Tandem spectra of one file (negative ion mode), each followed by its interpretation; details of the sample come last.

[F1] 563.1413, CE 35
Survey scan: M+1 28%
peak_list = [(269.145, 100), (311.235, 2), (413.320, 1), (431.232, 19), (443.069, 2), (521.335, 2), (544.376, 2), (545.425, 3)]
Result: Composition C26H27O14-; not identified further. This scan alone may not settle the call. Some main peaks are unassigned, so the spectrum may be mixed. Retention time: 93.3 min.

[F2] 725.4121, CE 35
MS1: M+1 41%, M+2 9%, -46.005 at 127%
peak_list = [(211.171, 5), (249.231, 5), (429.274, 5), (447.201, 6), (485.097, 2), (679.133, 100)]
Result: Tentative composition C38H61O13-. This scan alone may not settle the call. Some main peaks are unassigned, so the spectrum may be mixed. Retention time: 95.5 min.

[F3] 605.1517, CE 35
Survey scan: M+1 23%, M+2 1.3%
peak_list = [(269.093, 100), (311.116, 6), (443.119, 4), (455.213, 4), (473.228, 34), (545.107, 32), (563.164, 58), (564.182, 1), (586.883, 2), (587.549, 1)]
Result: Tentative composition C28H29O15-. This scan alone may not settle the call. Some main peaks are unassigned, so the spectrum may be mixed. Retention time: 94.6 min.

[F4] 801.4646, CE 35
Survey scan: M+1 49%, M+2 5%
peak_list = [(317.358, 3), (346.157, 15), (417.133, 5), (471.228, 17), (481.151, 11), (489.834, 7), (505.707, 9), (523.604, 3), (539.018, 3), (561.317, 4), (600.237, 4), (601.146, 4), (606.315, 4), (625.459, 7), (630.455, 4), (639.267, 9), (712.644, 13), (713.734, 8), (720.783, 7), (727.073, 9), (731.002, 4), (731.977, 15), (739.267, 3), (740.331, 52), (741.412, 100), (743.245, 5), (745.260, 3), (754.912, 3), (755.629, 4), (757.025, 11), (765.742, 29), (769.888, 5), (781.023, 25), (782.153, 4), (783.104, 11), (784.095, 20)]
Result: Tentative composition C41H69O15-. This scan alone may not settle the call. Some main peaks are unassigned, so the spectrum may be mixed. Retention time: 93.2 min.

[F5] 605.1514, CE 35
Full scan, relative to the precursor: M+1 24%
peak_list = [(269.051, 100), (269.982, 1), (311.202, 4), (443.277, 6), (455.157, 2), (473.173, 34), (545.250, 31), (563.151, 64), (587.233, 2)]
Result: Tentative composition C28H29O15-. This scan alone may not settle the call. Some main peaks are unassigned, so the spectrum may be mixed. Retention time: 92.9 min.

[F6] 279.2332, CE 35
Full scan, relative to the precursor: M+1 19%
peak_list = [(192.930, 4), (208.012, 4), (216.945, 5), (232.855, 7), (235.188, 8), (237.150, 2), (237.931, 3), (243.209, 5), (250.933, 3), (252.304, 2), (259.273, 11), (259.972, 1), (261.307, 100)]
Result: Tentative composition C18H31O2-. Another ion of the same compound would help confirm this. Some main peaks are unassigned, so the spectrum may be mixed. Retention time: 92.5 min.

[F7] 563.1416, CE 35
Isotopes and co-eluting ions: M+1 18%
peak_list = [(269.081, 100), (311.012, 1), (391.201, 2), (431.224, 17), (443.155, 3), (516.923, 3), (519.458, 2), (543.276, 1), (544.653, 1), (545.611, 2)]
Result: Tentative composition C26H27O14-. Confidence 0.66. Retention time: 94.2 min.
Annotated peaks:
- 269.081 C16H13O4-

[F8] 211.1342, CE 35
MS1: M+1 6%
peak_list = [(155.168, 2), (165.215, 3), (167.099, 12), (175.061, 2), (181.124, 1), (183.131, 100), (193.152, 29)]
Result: Tentative composition C12H19O3-. This scan alone may not settle the call. Some main peaks are unassigned, so the spectrum may be mixed. Retention time: 95.0 min.

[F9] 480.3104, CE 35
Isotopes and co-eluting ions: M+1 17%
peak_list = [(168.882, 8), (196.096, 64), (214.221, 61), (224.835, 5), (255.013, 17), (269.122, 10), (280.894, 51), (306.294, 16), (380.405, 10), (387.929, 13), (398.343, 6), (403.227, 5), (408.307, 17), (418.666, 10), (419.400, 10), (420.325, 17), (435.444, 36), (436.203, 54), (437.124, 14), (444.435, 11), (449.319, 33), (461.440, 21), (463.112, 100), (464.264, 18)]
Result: Tentative composition C23H47NO7P-. This scan alone may not settle the call. Some main peaks are unassigned, so the spectrum may be mixed. Retention time: 95.4 min.

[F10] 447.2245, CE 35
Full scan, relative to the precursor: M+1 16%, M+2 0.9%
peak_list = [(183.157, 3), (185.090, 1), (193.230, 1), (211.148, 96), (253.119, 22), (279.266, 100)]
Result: Composition C21H35O10-; not identified further. This scan alone may not settle the call. Some main peaks are unassigned, so the spectrum may be mixed. Retention time: 95.3 min.

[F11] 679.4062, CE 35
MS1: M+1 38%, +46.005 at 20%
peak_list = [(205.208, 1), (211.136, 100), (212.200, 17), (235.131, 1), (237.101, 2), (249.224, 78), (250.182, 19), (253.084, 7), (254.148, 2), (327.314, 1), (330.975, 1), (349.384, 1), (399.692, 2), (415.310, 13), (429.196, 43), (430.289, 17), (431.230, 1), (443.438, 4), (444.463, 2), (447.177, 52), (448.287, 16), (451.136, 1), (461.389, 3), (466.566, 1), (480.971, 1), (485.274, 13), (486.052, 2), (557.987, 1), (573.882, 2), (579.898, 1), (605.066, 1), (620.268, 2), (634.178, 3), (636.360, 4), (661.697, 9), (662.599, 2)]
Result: Tentative composition C37H59O11-. Another ion of the same compound would help confirm this. Some main peaks are unassigned, so the spectrum may be mixed. Retention time: 94.6 min.

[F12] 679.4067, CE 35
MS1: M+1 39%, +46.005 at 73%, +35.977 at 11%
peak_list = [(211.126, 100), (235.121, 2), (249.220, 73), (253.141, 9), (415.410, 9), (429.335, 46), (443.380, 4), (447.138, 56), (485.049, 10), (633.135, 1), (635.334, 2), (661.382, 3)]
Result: Tentative composition C37H59O11-. This scan alone may not settle the call. Some main peaks are unassigned, so the spectrum may be mixed. Retention time: 95.6 min.

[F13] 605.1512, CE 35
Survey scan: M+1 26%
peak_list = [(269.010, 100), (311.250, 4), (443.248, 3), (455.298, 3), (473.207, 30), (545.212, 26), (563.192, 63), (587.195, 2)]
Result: Tentative composition C28H29O15-. Some main peaks are unassigned, so the spectrum may be mixed. Retention time: 93.4 min.

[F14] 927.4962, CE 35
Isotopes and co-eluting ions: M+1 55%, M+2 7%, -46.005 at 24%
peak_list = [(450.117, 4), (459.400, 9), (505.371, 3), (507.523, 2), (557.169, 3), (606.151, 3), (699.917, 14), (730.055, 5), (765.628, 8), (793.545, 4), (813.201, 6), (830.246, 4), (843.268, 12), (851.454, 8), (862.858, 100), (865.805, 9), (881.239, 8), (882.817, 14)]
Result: Tentative composition C47H75O18-. This scan alone may not settle the call. Some main peaks are unassigned, so the spectrum may be mixed. Retention time: 92.5 min.

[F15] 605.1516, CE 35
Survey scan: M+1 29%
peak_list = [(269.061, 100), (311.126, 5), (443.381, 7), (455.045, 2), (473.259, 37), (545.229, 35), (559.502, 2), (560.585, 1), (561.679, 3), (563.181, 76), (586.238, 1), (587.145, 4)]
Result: Tentative composition C28H29O15-. This scan alone may not settle the call. Some main peaks are unassigned, so the spectrum may be mixed. Retention time: 95.2 min.

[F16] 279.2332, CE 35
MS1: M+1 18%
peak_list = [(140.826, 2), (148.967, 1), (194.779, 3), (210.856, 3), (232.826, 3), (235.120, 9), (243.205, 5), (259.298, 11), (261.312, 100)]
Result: Tentative composition C18H31O2-. Some main peaks are unassigned, so the spectrum may be mixed. Retention time: 94.2 min.

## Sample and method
Listed for the study as a whole: Petroselinum crispum, blank sample
Instrument: LTQ-FT (Thermo Fisher Scientific)
Sample: organism: Petroselinum crispum; treatment: greenhouse grown, 34S labeled; tissue: shoot
Project: LC-MS analysis of parsley
Repository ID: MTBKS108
